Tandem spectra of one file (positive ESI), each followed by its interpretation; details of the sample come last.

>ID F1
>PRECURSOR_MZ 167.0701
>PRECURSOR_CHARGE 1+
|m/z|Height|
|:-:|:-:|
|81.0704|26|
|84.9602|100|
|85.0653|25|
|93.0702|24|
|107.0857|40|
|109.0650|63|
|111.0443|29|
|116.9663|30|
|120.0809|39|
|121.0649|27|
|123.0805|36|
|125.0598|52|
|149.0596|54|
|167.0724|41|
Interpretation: Precursor loses H2O to 149.0596, C2H2O to 125.0598, CO2 to 123.0805, CH2O2 to 121.0649. Small ions: 125.0598 C7H9O2+, 123.0805 C8H11O+, 121.0649 C8H9O+, 111.0443 C6H7O2+, 109.0650 C7H9O+, 107.0857 C8H11+, 93.0702 C7H9+, 85.0653 C5H9O+, 81.0704 C6H9+. It comes off at 1.1 min.

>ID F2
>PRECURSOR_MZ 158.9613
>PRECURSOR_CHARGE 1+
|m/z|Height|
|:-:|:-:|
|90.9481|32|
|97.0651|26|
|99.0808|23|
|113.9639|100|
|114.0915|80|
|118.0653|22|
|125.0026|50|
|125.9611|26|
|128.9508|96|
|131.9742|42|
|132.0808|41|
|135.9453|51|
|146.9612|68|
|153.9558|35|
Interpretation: Likely inorganic or metal-containing ion. It comes off at 1.1 min.

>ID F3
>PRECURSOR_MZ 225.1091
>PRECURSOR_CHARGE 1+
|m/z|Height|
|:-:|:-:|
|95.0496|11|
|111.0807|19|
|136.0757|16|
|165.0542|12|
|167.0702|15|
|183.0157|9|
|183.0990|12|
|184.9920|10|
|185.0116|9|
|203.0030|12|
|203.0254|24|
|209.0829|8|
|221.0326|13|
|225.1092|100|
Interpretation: Precursor loses C2H2O to 183.0990. Small ions: 111.0807 C7H11O+. It comes off at 1.0 min.

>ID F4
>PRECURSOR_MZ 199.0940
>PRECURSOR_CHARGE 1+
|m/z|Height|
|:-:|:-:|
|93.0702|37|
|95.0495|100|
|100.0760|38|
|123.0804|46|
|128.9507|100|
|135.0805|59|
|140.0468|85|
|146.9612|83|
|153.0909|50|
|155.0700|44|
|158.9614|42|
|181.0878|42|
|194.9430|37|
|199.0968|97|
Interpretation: Not annotated. It comes off at 1.2 min.

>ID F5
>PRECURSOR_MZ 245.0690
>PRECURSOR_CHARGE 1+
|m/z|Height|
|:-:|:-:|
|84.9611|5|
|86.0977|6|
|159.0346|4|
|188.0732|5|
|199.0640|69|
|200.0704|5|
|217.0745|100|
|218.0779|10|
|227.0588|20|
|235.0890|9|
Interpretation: Likely metal adduct ion. It comes off at 1.0 min.

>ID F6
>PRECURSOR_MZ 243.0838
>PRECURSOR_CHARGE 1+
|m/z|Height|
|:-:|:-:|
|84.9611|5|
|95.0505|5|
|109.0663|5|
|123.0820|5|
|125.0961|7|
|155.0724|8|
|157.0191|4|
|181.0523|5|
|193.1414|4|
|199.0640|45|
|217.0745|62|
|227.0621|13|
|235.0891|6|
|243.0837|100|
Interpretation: Ion formula C9H16NaO6+; adduct and structure open. Another ion of the same compound would help confirm this. Much of the strong signal is not assigned to this ion. It comes off at 1.0 min.

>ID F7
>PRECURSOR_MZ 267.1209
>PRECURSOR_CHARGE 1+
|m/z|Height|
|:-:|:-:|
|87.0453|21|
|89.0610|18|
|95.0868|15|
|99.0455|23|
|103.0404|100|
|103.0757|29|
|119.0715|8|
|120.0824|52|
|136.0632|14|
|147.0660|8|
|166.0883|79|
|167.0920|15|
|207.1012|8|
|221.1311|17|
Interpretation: Small ions: 103.0757 C5H11O2+. It comes off at 1.1 min.

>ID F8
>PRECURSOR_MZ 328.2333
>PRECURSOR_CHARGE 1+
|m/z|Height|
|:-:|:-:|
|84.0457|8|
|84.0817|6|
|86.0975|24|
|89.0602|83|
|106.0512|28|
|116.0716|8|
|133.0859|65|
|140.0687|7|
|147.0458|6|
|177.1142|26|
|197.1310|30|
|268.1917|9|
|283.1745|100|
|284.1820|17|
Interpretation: Ion formula probably C14H34NO7+. Class: Organooxygen compounds. This scan alone may not settle the call. It comes off at 1.2 min.
Assigned peaks: m/z 283.1745 C12H27O7+ (loss of C2H7N) | m/z 177.1142 C11H15NO+• | m/z 89.0602 C4H9O2+

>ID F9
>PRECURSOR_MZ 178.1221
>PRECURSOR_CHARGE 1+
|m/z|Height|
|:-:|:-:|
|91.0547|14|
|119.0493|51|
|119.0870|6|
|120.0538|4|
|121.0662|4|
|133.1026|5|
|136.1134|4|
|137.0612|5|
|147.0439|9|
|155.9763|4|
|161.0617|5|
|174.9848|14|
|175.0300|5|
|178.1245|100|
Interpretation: Precursor loses C3H9N to 119.0493. Small ions: 91.0547 C7H7+. Commonly read as 91.0547 (benzyl or tropylium), though other structures fit. It comes off at 1.2 min.

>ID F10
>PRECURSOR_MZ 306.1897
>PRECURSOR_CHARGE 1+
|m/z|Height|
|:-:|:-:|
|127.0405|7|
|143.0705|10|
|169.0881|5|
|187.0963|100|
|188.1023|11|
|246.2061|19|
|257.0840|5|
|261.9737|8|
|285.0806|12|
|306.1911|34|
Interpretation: Ion formula probably C12H29NNaO6+. Another ion of the same compound would help confirm this. It comes off at 1.0 min.
Assigned peaks: m/z 306.1911 C12H29NNaO6+ (precursor) | m/z 187.0963 C9H15O4+ (loss of C3H14NNaO2) | m/z 143.0705 C7H11O3+ (loss of C5H18NNaO3)

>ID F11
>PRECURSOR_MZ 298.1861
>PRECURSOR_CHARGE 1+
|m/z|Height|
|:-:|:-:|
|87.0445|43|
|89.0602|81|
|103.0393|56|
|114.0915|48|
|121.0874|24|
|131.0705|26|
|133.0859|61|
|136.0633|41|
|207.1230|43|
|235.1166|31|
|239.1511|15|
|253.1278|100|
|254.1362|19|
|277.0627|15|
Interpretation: Ion formula probably C12H28NO7+. It comes off at 1.1 min.
Assigned peaks: m/z 253.1278 C10H21O7+ (loss of C2H7N) | m/z 207.1230 C9H19O5+ (loss of C3H9NO2) | m/z 131.0705 C6H11O3+ (loss of C6H17NO4) | m/z 103.0393 C4H7O3+ (loss of C8H21NO4) | m/z 89.0602 C4H9O2+ | m/z 87.0445 C4H7O2+

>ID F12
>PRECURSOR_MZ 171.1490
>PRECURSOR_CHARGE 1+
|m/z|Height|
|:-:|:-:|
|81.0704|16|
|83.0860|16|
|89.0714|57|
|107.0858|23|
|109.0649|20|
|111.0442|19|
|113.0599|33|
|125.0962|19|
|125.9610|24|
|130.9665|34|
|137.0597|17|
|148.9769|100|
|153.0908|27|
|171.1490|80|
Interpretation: Ion formula probably C9H19N2O+. Much of the strong signal is not assigned to this ion. It comes off at 1.2 min.

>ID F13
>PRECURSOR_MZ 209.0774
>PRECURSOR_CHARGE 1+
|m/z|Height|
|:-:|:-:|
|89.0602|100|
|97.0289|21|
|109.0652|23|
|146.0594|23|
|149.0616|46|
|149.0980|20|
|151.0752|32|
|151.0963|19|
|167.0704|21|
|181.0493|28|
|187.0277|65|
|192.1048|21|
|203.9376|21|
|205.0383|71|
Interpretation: Small ions: 109.0652 C7H9O+, 97.0289 C5H5O2+, 89.0602 C4H9O2+. Commonly read as 89.0602 (polyethylene glycol unit), though other structures fit. It comes off at 1.0 min.

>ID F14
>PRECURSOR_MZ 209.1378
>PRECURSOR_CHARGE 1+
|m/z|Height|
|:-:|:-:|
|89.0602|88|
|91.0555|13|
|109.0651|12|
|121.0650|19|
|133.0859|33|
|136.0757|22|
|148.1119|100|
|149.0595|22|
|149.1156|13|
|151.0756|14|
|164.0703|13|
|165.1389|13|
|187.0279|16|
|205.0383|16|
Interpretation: Small ions: 136.0757 C8H10NO+, 89.0602 C4H9O2+. Commonly read as 136.0757 (tyrosine immonium), 89.0602 (polyethylene glycol unit), though other structures fit. It comes off at 1.1 min.

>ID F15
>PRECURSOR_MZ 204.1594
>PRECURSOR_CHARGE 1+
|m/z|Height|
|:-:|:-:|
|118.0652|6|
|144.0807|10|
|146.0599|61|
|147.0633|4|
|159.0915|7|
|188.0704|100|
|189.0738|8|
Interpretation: Unknown. It comes off at 1.2 min.

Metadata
Source given for the study: environmental samples
Instrument: Q Exactive
Material: surface swab
Setting: roommates apartment
Extract: 50% ethanol swab
Data set: MS Human Habitat Group 4
Keywords: Room, floor, furniture, environment
